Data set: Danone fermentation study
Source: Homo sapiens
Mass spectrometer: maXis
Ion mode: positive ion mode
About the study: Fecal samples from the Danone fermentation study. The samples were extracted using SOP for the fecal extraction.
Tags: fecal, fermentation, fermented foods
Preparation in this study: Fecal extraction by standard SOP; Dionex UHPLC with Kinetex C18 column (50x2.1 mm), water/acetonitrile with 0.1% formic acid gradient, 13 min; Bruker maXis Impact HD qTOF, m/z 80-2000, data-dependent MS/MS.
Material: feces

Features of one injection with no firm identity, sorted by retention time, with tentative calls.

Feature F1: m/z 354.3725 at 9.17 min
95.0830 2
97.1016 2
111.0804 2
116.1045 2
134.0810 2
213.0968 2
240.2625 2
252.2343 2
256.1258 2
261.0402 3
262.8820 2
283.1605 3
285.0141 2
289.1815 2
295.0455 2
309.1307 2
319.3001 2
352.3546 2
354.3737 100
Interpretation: Ion formula probably C23H48NO+. This scan alone may not settle the call.

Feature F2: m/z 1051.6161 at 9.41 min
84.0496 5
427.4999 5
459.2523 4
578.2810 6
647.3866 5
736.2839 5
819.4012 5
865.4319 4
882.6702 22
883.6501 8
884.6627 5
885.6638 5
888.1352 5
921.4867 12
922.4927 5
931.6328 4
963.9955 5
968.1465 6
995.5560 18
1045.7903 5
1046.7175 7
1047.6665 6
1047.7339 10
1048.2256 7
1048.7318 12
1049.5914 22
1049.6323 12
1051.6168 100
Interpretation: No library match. No confident formula. Losses from the precursor: C4H8 to 995.5560.

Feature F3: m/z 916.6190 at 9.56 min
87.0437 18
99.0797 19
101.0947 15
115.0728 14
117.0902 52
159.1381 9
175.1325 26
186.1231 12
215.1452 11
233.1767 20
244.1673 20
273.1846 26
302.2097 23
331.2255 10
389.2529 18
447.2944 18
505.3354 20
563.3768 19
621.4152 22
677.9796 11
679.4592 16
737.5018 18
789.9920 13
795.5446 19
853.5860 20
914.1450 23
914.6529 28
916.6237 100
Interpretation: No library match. No confident formula. Fragments with one fitting formula: 159.1381 C9H19O2+, 87.0437 C4H7O2+.

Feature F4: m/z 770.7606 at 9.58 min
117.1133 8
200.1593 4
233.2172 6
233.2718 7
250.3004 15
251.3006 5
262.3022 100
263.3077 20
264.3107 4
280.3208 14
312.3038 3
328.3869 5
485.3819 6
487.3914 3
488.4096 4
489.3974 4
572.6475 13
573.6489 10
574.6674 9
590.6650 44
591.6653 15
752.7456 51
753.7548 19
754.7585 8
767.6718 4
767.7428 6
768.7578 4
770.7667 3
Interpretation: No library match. No confident formula. Losses from the precursor: H2O to 752.7456. Fragments with one fitting formula: 117.1133 C4H13N4+.

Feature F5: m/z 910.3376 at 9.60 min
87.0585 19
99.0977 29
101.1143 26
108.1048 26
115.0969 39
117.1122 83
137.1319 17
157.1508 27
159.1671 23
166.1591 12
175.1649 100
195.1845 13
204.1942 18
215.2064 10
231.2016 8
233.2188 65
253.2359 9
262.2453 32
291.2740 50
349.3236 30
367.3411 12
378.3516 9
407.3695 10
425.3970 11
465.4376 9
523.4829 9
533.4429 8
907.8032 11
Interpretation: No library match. No confident formula. Fragments with one fitting formula: 166.1591 C11H20N+, 137.1319 C10H17+, 117.1122 C4H13N4+, 115.0969 C4H11N4+.

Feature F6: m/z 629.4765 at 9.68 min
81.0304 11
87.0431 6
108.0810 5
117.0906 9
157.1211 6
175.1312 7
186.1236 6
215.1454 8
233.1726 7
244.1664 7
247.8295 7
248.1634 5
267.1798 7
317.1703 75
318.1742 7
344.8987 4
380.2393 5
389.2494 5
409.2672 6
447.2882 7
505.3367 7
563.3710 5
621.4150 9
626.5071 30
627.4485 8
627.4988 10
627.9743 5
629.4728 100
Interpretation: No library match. No confident formula. Fragments with one fitting formula: 108.0810 C7H10N+, 87.0431 C4H7O2+.

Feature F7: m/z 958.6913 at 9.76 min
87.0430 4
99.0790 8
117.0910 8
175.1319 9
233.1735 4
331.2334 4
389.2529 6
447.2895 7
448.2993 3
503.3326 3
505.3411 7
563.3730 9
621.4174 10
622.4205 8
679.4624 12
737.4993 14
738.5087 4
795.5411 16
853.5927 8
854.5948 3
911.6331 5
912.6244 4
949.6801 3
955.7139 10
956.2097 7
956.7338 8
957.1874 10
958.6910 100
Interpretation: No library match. No confident formula. Fragments with one fitting formula: 117.0910 C6H13O2+, 87.0430 C4H7O2+.

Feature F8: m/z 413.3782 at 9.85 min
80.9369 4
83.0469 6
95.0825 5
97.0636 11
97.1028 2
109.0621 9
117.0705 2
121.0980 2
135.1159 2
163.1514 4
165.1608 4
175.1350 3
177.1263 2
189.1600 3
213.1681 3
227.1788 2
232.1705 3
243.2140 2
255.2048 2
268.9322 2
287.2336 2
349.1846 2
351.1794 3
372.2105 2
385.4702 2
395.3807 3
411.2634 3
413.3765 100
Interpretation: Ion formula probably C29H49O+.

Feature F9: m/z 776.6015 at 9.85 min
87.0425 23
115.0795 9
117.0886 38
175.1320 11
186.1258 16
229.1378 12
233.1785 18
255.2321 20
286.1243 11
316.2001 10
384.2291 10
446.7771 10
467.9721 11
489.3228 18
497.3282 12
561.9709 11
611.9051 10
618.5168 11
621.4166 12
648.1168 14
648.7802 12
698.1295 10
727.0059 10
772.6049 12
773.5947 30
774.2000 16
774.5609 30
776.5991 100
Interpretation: Composition C44H83NNaO8+; not identified further. Another ion of the same compound would help confirm this.

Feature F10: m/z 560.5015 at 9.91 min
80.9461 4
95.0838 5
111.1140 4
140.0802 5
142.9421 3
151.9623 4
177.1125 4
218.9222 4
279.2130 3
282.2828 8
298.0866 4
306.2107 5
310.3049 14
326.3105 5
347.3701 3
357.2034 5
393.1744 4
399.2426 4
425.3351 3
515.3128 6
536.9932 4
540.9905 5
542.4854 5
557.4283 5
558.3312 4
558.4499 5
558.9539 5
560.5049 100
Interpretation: Ion formula probably C36H66NO3+. This scan alone may not settle the call.

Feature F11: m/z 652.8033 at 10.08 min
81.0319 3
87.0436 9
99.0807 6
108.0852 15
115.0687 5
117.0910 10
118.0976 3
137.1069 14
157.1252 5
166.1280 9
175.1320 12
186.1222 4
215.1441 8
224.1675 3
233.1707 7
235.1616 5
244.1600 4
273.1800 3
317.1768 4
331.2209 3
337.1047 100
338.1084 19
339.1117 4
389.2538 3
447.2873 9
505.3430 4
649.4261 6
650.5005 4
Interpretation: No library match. No confident formula. Fragments with one fitting formula: 137.1069 C8H13N2+, 117.0910 C6H13O2+, 99.0807 C6H11O+, 87.0436 C4H7O2+.

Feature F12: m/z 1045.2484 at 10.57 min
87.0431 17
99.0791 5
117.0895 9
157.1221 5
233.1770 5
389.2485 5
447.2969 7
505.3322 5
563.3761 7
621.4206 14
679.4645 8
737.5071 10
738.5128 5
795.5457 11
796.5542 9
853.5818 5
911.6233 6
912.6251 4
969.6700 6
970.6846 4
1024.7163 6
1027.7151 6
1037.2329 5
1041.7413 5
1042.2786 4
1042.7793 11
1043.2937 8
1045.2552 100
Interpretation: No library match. No confident formula. Fragments with one fitting formula: 157.1221 C9H17O2+, 87.0431 C4H7O2+.

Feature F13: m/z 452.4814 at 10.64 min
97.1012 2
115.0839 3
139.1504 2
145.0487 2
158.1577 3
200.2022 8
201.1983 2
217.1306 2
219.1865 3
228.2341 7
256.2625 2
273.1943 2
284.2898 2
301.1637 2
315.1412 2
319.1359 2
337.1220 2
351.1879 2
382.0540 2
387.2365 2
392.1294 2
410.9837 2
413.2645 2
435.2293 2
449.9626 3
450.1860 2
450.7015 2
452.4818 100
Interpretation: Ion formula probably C30H62NO+. This scan alone may not settle the call.

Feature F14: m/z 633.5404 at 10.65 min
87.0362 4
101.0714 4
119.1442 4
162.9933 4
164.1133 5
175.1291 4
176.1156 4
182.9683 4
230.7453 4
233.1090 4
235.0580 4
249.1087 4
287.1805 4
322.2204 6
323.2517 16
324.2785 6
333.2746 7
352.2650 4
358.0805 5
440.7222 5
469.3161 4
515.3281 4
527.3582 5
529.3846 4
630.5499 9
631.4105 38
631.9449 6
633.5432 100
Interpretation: Ion formula probably C38H74NaO5+. Another ion of the same compound would help confirm this.

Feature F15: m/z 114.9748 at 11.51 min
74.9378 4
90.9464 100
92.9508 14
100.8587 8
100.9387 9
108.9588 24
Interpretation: Likely inorganic or metal-containing ion. Estimated probability 0.80.

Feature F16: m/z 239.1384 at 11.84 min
105.0327 45 C7H5O+ loss of C5H14N2O2
106.0337 8
113.0954 5 C7H13O+ loss of C5H6N2O2
117.0916 18
118.0964 7
123.0453 12
160.9389 7
163.0256 8
163.0746 100 C10H11O2+ loss of C2H8N2O
163.8169 8
164.0714 33
167.8785 6
186.9249 6
193.9338 6
196.9136 9
203.9360 5
206.9334 6
209.9491 5
211.0303 6
211.9452 6
216.9161 11
233.9466 5
Interpretation: Ion formula probably C12H19N2O3+. Estimated probability 0.81.

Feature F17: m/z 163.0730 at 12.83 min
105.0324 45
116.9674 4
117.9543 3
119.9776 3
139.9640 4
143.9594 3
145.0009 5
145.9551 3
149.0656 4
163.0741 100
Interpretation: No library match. No confident formula.

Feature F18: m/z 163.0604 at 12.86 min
97.9667 7
105.0311 100 C5H3N3+•
106.0355 7
106.9000 7
115.9728 7
117.9823 9
121.9680 7
136.9539 9
143.0832 10
146.0739 8
159.8641 10
Interpretation: Ion formula probably C7H7N4O+. This scan alone may not settle the call. Estimated probability 0.66.

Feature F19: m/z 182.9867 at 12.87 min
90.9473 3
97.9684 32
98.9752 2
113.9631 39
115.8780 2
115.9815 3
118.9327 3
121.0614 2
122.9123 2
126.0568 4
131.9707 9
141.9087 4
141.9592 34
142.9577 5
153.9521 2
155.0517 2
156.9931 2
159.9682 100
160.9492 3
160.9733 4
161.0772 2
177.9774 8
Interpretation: Likely inorganic or metal-containing ion. Estimated probability 0.80.
